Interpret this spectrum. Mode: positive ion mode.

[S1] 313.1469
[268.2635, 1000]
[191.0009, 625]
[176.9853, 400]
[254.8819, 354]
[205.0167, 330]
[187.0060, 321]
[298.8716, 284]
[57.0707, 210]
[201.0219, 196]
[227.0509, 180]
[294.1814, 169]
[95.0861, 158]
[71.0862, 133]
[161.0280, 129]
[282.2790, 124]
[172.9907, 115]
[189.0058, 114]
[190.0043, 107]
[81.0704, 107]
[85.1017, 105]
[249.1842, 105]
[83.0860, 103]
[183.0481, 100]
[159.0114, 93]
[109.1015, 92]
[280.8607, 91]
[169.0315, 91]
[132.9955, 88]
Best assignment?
By mass alone: 109.1015 C8H13+, 95.0861 C7H11+, 85.1017 C6H13+, 83.0860 C6H11+, 81.0704 C6H9+, 71.0862 C5H11+. tR 1613 s.

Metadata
Source: Bathymodiolus azoricus
MS platform: Q Exactive
Preparation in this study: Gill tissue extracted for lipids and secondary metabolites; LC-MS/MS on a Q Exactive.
Material: gill tissue
Project: Bathymodiolus comp
